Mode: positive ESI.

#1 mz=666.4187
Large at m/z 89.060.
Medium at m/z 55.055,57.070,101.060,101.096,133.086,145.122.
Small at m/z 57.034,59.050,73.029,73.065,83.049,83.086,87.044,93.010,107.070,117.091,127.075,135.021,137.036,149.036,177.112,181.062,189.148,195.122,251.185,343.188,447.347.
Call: Small ions: 89.060 C4H9O2+, 87.044 C4H7O2+, 83.086 C6H11+, 73.065 C4H9O+, 57.070 C4H9+, 57.034 C3H5O+, 55.055 C4H7+. No confident formula. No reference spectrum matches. RT 343 s.

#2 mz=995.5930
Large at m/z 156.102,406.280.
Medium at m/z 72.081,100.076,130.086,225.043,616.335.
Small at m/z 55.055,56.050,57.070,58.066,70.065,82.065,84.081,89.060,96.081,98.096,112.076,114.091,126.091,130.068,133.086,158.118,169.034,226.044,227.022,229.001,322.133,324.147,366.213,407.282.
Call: Small ions: 158.118 C8H16NO2+, 156.102 C8H14NO2+, 100.076 C5H10NO+, 98.096 C6H12N+, 89.060 C4H9O2+, 72.081 C4H10N+, 58.066 C3H8N+. No confident formula. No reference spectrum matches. RT 348 s.

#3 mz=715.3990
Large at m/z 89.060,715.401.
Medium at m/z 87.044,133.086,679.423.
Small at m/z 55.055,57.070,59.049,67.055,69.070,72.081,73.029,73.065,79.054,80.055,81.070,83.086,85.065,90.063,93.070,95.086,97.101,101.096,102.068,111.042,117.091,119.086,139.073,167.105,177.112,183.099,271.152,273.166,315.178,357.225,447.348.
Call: Mass differences fit HCl to 679.423. Small ions: 119.086 C9H11+, 117.091 C6H13O2+, 101.096 C6H13O+, 95.086 C7H11+, 89.060 C4H9O2+, 87.044 C4H7O2+, 85.065 C5H9O+, 83.086 C6H11+, 81.070 C6H9+, 73.065 C4H9O+, 73.029 C3H5O2+, 69.070 C5H9+, 59.049 C3H7O+, 57.070 C4H9+, 55.055 C4H7+. No confident formula. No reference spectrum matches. RT 343 s.

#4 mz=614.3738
Large at m/z 85.028 [C4H5O2+],127.039 [C6H7O3+],145.049 [C6H9O4+],155.034 [C7H7O4+],203.055 [C8H11O6+],221.066 [C8H13O7+].
Medium at m/z 69.034 [C4H5O+],73.029 [C3H5O2+],87.044 [C4H7O2+],89.060 [C4H9O2+],97.028 [C5H5O2+],99.044 [C5H7O2+],133.086,143.034 [C6H7O4+],157.050 [C7H9O4+],185.044 [C8H9O5+].
Small at m/z 55.018,55.055 [C4H7+],57.034 [C3H5O+],57.070 [C4H9+],59.050 [C3H7O+],69.070 [C5H9+],71.049 [C4H7O+],72.081,73.065,81.034 [C5H5O+],83.086 [C6H11+],97.101,102.067,109.028 [C6H5O2+],111.044,115.039 [C5H7O3+],131.034,173.044,177.112 [C8H17O4+],447.346.
Call: Likely formula C28H52O13 ([M+NH4]+, ion C28H56NO13+). Confidence 0.79. RT 346 s.
Structure candidates for C28H52O13 [M+NH4]+, most likely first: 0.17 O=C(O)CCCCCCCCCCCCCCCOC1OC(CO)C(O)C(O)C1OC1OC(CO)C(O)C(O)C1O; 0.13 COC(=O)CCCCCCCCCCCCCCOC1OC(COC2OC(CO)C(O)C(O)C2O)C(O)C(O)C1O; 0.10 O=C(O)CCCCCCCCCCCCCCCOC1OC(CO)C(OC2OC(CO)C(O)C(O)C2O)C(O)C1O; 0.06 COC(=O)CCCCCCCCCCCCCCOC1OC(CO)C(OC2OC(CO)C(O)C(O)C2O)C(O)C1O; 0.05 CCCCCCCCCCCCCCCC(=O)OC1(CO)OC(OC2C(CO)OC(O)C(O)C2O)C(O)C(O)C1O; 0.49 none of these

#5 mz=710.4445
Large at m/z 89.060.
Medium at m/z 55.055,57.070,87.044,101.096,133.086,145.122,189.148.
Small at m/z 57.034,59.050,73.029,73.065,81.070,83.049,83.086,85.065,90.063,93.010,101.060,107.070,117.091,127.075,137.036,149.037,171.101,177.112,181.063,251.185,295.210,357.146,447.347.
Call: Small ions: 101.096 C6H13O+, 101.060 C5H9O2+, 89.060 C4H9O2+, 87.044 C4H7O2+, 83.086 C6H11+, 73.065 C4H9O+, 57.070 C4H9+, 55.055 C4H7+. Tentative formulas, best first: C36H65NNaO11+ (score 0.20, explains 96%). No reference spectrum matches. RT 344 s.

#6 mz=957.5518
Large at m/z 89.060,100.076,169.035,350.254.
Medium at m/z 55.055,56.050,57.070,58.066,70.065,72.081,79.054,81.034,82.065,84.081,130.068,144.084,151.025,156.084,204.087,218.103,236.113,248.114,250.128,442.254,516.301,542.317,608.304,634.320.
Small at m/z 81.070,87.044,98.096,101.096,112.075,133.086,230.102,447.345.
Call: Small ions: 98.096 C6H12N+, 89.060 C4H9O2+, 87.044 C4H7O2+, 84.081 C5H10N+, 82.065 C5H8N+, 81.070 C6H9+, 81.034 C5H5O+, 79.054 C6H7+, 72.081 C4H10N+, 70.065 C4H8N+, 58.066 C3H8N+, 57.070 C4H9+, 56.050 C3H6N+, 55.055 C4H7+. No confident formula. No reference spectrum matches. RT 343 s.

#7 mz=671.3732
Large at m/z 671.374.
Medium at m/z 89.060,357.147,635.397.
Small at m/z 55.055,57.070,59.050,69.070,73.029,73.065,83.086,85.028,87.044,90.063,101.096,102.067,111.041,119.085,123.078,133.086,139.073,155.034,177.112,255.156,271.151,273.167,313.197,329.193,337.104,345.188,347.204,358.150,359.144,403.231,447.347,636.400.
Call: Mass differences fit HCl to 635.397. Small ions: 119.085 C9H11+, 89.060 C4H9O2+, 87.044 C4H7O2+, 85.028 C4H5O2+, 83.086 C6H11+, 73.065 C4H9O+, 73.029 C3H5O2+, 69.070 C5H9+, 59.050 C3H7O+, 57.070 C4H9+, 55.055 C4H7+. No confident formula. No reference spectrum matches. RT 344 s.

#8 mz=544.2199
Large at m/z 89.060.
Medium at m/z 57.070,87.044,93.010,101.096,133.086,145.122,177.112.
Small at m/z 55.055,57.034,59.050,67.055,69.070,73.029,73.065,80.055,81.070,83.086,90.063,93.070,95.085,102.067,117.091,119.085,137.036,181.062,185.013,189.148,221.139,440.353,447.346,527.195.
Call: Small ions: 145.122 C8H17O2+, 89.060 C4H9O2+, 87.044 C4H7O2+, 83.086 C6H11+, 73.065 C4H9O+, 73.029 C3H5O2+, 59.050 C3H7O+, 57.070 C4H9+, 57.034 C3H5O+, 55.055 C4H7+. No confident formula. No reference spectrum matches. RT 347 s.

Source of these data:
Source: Homo sapiens
Instrument: Q Exactive
Study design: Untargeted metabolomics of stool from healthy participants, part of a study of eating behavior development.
Sample: clinical group: healthy; material: stool; method: C18 RP-UHPLC, Q Exactive, positive mode; extract: ethanol-water (9:1)
Project: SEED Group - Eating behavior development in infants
Tags: Metabolomics
Accession: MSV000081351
